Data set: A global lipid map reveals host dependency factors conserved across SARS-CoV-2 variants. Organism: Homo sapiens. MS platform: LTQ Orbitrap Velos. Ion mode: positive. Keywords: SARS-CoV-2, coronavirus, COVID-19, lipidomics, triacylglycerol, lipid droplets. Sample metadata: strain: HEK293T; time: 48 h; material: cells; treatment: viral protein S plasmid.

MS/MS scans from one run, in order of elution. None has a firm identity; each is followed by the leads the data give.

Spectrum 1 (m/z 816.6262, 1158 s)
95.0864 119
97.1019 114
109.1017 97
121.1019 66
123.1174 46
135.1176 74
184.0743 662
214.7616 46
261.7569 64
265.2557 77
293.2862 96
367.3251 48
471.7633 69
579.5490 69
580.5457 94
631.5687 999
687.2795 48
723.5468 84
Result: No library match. No confident formula. By mass alone: 135.1176 C10H15+, 121.1019 C9H13+, 109.1017 C8H13+, 97.1019 C7H13+, 95.0864 C7H11+.

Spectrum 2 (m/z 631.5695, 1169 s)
93.0703 77 C7H9+
95.0861 611 C7H11+
97.0653 81 C6H9O+
97.1017 263 C7H13+
107.0861 77 C8H11+
109.1018 431 C8H13+
111.1174 115 C8H15+
121.1019 129 C9H13+
123.1175 221 C9H15+
133.1019 65 C10H13+
135.1177 98 C10H15+
137.1333 86 C10H17+
161.1334 87 C12H17+
175.1491 65 C13H19+
267.2697 117 C18H35O+
273.2593 89 C20H33+
341.3068 524 C21H41O3+
631.5697 999 C41H75O4+ precursor
Result: Likely formula C41H76O5 ([M+H-H2O]+, ion C41H75O4+). Class: Glycerolipids.

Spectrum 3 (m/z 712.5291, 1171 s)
95.0861 68 C7H11+
97.0654 43 C6H9O+
97.1018 41 C7H13+
109.1018 53 C8H13+
120.9669 86
121.1020 47 C9H13+
135.1177 39
146.9827 999 C2H5NaO4P+
164.0094 170 C2H8NNaO4P+
279.2701 335 C19H35O+
367.3338 33
507.4803 282 C33H63O3+
529.4624 123 C33H62NaO3+
549.4910 128 C35H65O4+
571.4732 164
653.4559 863 C35H67NaO7P+
669.4507 36
712.5310 133 C38H76NNaO7P+ precursor
Result: Likely the lipid PC O-30:1 (C38H76NO7P, [M+Na]+).

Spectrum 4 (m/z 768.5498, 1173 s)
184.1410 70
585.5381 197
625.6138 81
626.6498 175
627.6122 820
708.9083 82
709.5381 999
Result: Best ion formula, uncertain: C43H77NO8P+. What was isolated is the M+2 isotope of that ion.

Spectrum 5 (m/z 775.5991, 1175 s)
146.9826 999
225.2227 24
272.2981 25
474.3000 49 C24H45NO6P+
570.5507 427 C35H72NO4+
592.5327 617 C37H70NO4+
716.5258 216 C39H75NO8P+
775.6002 81 C42H84N2O8P+ precursor
Result: Best ion formula, uncertain: C42H84N2O8P+. Class: Glycerophospholipids. This scan alone may not settle the call.

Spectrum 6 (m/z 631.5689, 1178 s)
93.0703 95 C7H9+
95.0860 832 C7H11+
97.0653 174 C6H9O+
97.1017 302 C7H13+
107.0860 117 C8H11+
109.1017 509 C8H13+
111.1174 162 C8H15+
121.1018 173 C9H13+
123.1175 264 C9H15+
133.1020 103 C10H13+
135.1177 108 C10H15+
137.1333 127 C10H17+
161.1335 156 C12H17+
267.2699 107 C18H35O+
273.2592 111 C20H33+
341.3067 999 C21H41O3+
395.3177 142 C24H43O4+
631.5703 670 C41H75O4+ precursor
Result: Likely formula C41H76O5 ([M+H-H2O]+, ion C41H75O4+). Class: Glycerolipids.

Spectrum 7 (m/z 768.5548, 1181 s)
146.9828 999 C2H5NaO4P+
184.0745 325
453.2406 31
563.5071 470 C36H67O4+
585.4891 689
709.4823 267 C38H71NaO8P+
768.5562 104 C41H80NNaO8P+ precursor
Result: Likely formula C41H80NO8P ([M+Na]+, ion C41H80NNaO8P+). Class: Glycerophospholipids.

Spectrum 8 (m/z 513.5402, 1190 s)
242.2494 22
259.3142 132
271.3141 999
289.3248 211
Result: Likely inorganic or metal-containing ion. This scan alone may not settle the call.

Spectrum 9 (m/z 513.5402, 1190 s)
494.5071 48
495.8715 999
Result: Likely inorganic or metal-containing ion. This scan alone may not settle the call.

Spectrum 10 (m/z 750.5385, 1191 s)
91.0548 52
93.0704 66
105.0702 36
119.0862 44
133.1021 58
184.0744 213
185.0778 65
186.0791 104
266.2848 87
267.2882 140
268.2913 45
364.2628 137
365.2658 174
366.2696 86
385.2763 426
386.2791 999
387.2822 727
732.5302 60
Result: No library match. No confident formula. By mass alone: 133.1021 C10H13+, 93.0704 C7H9+, 91.0548 C7H7+.

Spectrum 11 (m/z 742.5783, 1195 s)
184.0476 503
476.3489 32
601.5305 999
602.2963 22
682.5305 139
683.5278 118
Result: Best ion formula, uncertain: C42H81NO7P+. This scan alone may not settle the call.

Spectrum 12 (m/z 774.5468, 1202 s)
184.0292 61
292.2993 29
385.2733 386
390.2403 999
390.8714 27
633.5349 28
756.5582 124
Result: Best ion formula, uncertain: C45H77NO7P+. This scan alone may not settle the call.

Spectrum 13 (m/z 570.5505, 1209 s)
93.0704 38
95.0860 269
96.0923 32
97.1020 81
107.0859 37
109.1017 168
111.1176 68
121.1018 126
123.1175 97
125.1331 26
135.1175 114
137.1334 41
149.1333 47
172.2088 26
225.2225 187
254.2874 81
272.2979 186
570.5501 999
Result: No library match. No confident formula. By mass alone: 149.1333 C11H17+, 137.1334 C10H17+, 135.1175 C10H15+, 125.1331 C9H17+, 123.1175 C9H15+, 121.1018 C9H13+, 111.1176 C8H15+, 109.1017 C8H13+, 107.0859 C8H11+, 97.1020 C7H13+, 95.0860 C7H11+, 93.0704 C7H9+.

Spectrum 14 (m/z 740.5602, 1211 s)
146.9828 244 C2H5NaO4P+
535.5121 341 C35H67O3+
557.4943 162
681.4877 999 C37H71NaO7P+
740.5614 238 C40H80NNaO7P+ precursor
Result: A weak lead: PC O-32:1, C40H80NO7P, [M+Na]+.

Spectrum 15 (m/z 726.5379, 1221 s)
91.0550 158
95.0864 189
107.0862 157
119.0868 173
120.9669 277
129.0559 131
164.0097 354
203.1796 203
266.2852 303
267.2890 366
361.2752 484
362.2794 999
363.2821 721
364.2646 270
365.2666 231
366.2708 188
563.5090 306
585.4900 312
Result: Best ion formula, uncertain: C41H75NO7P+. What was isolated is the M+2 isotope of that ion.

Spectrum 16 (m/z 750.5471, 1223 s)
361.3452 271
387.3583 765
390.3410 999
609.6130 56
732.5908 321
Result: Best ion formula, uncertain: C43H77NO7P+. This scan alone may not settle the call.

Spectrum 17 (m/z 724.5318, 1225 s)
266.2787 27
361.2462 329
364.2298 999 C24H30NO2+
706.5003 148
Result: Best ion formula, uncertain: C41H75NO7P+. This scan alone may not settle the call.

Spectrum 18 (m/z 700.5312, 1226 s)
95.0861 35
97.1017 28
109.1016 22
121.1018 36
135.1177 38
219.2115 26
237.2227 31
292.3015 111 C20H38N+
311.2599 999 C19H35O3+
339.2913 47 C21H39O3+
390.2791 127 C20H41NO4P+
Result: Likely the lipid PE O-34:3 (C39H74NO7P, [M+H]+).

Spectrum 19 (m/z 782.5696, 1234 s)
577.5582 21
599.5483 273
723.4951 999 C39H73NaO8P+
724.1602 515
Result: Likely the lipid PC O-34:2;O (C42H82NO8P, [M+Na]+).

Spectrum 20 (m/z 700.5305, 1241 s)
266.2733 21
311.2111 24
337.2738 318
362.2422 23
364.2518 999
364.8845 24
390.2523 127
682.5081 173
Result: The ion is C39H75NO7P+. This scan alone may not settle the call.

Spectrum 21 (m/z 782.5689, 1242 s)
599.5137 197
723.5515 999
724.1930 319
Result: Best ion formula, uncertain: C42H82NNaO8P+. This scan alone may not settle the call.

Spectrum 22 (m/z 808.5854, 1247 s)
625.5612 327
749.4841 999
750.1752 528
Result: Best ion formula, uncertain: C44H84NNaO8P+. This scan alone may not settle the call. Much of the strong signal is not assigned to this ion.

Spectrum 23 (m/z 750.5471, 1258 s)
146.9826 56
184.0744 999 C5H15NO4P+
185.0780 278
186.0787 96
294.3174 36
359.2600 105 C23H35O3+
392.2949 35
Result: Best ion formula, uncertain: C43H77NO7P+. Class: Glycerophospholipids.

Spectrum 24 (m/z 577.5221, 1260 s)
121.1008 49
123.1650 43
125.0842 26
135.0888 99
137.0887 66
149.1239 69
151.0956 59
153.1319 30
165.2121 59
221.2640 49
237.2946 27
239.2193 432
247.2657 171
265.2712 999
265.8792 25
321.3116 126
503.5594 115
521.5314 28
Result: The ion is C37H69O4+. This scan alone may not settle the call. Much of the strong signal is not assigned to this ion.

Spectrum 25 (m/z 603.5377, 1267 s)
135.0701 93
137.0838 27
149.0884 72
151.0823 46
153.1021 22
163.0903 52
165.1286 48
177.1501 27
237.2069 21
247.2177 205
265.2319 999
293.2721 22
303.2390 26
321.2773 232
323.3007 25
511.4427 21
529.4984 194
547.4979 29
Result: Best ion formula, uncertain: C39H71O4+. This scan alone may not settle the call. Much of the strong signal is not assigned to this ion.
